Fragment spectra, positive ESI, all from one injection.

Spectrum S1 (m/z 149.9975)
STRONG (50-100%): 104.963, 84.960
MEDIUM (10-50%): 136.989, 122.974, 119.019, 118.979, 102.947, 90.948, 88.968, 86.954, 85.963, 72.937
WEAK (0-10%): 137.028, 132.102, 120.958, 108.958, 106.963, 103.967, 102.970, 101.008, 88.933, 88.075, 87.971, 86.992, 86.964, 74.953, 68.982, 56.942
Reads as inorganic or metal-containing ion. Elutes at 11.9 min.

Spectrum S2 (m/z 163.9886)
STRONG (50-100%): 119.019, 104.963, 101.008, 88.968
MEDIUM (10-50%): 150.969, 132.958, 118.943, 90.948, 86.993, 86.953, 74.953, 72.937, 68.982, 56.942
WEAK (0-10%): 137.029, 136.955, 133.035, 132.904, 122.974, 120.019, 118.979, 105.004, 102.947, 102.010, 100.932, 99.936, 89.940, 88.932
Reads as inorganic or metal-containing ion. Elutes at 12.0 min.

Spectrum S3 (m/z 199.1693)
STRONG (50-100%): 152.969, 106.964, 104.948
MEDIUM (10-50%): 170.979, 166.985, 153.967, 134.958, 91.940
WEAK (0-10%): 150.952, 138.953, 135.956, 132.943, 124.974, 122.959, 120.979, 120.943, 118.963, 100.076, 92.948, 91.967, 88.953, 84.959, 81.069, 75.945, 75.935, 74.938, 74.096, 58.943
Tentative composition C12H23O2+. The call may need more than this one scan. Some main peaks are unassigned, so the spectrum may be mixed. Elutes at 12.0 min.

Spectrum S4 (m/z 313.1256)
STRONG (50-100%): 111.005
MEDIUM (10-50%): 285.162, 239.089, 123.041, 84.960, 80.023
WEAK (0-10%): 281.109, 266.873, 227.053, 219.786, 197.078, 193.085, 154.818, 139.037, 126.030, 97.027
Likely formula C13H22O7 ([M+Na]+, ion C13H22NaO7+). Elutes at 11.9 min.
Peak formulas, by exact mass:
  97.027: C3H6NaO2+
  111.005: C3H4NaO3+
  123.041: C5H8NaO2+
  139.037: C5H8NaO3+
  193.085: C11H13O3+
  197.078: C8H14NaO4+
  227.053: C8H12NaO6+
  239.089: C10H16NaO5+

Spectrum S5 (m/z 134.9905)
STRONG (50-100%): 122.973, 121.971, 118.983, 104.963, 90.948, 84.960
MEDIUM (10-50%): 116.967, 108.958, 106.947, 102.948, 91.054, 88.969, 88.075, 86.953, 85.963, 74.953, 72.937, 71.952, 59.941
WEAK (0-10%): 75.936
Reads as inorganic or metal-containing ion. Elutes at 11.9 min.

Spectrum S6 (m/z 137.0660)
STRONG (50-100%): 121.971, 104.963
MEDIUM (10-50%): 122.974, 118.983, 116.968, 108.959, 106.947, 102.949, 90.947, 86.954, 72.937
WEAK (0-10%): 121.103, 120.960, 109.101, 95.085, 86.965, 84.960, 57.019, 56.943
Reads as inorganic or metal-containing ion. Elutes at 11.9 min.

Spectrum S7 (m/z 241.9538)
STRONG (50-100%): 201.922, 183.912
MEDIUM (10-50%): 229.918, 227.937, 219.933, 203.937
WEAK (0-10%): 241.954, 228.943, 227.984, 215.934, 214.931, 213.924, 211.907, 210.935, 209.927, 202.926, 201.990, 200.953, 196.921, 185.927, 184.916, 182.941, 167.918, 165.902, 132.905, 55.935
Reads as inorganic or metal-containing ion. Elutes at 12.0 min.

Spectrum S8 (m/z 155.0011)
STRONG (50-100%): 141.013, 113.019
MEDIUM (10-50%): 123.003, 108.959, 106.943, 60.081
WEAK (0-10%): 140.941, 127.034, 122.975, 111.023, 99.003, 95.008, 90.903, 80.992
Mass differences fit C2H6O to 108.959. Formula: undetermined. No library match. Elutes at 11.8 min.

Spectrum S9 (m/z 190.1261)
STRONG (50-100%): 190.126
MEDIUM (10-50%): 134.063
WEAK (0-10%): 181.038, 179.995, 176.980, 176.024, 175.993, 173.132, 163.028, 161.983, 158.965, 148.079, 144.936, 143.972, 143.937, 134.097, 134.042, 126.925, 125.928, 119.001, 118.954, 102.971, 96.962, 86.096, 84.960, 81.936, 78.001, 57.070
Tentative composition C9H20NOS+. Elutes at 12.0 min.
Peak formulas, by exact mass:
  57.070: C4H9+
  78.001: CH4NOS+
  86.096: C5H12N+
  134.063: C5H12NOS+
  148.079: C6H14NOS+
  190.126: precursor

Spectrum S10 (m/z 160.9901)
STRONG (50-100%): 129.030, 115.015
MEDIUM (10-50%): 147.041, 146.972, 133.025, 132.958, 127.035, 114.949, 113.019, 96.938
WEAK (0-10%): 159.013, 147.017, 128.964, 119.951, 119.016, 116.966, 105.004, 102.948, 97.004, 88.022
Likely magnesium adduct ion: MgC7H5OS+. Elutes at 11.9 min.

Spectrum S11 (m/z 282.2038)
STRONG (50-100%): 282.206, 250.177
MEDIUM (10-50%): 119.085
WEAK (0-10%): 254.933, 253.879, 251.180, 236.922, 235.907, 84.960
Mass differences fit CH4O to 250.177. Formula: undetermined. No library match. Elutes at 11.9 min.

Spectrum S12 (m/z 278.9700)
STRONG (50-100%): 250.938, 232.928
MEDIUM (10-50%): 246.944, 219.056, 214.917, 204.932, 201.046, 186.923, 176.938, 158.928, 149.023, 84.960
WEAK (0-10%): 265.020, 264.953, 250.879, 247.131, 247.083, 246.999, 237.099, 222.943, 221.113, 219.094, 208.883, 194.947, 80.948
Reads as inorganic or metal-containing ion. Elutes at 12.0 min.

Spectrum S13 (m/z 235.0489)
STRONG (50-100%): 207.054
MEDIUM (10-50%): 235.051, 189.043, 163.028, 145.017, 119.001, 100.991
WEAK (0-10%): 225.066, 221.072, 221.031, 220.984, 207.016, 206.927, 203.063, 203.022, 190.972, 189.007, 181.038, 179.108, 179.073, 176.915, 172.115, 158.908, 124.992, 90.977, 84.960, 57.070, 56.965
Reads as metal adduct ion. Elutes at 12.0 min.

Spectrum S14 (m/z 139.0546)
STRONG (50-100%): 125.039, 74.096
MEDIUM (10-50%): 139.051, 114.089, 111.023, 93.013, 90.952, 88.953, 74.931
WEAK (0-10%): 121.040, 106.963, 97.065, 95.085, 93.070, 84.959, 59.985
Mass differences fit C2H4 to 111.023, C2H6O to 93.013. Formula: undetermined. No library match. Elutes at 11.9 min.

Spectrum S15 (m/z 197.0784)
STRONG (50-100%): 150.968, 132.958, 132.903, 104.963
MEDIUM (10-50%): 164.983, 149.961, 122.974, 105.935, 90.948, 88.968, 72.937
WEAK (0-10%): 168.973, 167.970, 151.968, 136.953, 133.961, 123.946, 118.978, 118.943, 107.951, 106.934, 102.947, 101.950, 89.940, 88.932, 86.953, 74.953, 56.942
Reads as inorganic or metal-containing ion. Elutes at 12.0 min.

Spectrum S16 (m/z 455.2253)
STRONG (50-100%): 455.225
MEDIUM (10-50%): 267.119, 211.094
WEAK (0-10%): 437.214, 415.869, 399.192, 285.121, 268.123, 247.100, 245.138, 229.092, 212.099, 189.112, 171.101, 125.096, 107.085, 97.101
Tentative composition C21H36NaO9+. Elutes at 12.0 min.
Peak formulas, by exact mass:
  97.101: C7H13+
  125.096: C8H13O+
  171.101: C9H15O3+
  189.112: C9H17O4+
  211.094: C9H16NaO4+
  229.092: C7H17O8+
  245.138: C12H21O5+
  267.119: C12H20NaO5+
  437.214: C21H34NaO8+
  455.225: precursor

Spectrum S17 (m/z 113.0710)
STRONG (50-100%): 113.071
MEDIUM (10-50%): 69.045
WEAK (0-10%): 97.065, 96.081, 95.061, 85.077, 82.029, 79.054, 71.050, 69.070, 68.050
Tentatively OCCn1ccnc1 (C5H8N2O, [M+H]+). Elutes at 11.9 min.
Candidates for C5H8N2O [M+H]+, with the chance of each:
  OCCn1ccnc1: 58%
  not listed: 42%
Peak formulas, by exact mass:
  68.050: C4H6N+
  69.045: C3H5N2+
  82.029: C4H4NO+
  85.077: C4H9N2+
  95.061: C5H7N2+
  113.071: precursor

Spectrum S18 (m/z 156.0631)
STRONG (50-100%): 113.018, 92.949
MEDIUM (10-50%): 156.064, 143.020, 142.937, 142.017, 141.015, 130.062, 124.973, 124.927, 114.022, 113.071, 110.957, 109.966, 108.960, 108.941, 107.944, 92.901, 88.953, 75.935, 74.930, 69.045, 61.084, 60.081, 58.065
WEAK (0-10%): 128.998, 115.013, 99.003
Ion formula C5H11NNaO3+; adduct and structure open. Another ion of the same compound would help confirm this. Some main peaks are unassigned, so the spectrum may be mixed. Elutes at 12.0 min.

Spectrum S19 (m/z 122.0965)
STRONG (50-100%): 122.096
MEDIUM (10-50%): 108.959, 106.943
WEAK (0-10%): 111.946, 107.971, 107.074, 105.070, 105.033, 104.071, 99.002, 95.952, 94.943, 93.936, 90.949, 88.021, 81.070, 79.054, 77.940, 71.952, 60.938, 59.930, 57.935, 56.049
Tentative composition C8H12N+. The call may need more than this one scan. Elutes at 12.0 min.

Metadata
Species: Mus musculus
Mass spectrometer: Q Exactive HF
Run details: material: pancreatic islets
Project: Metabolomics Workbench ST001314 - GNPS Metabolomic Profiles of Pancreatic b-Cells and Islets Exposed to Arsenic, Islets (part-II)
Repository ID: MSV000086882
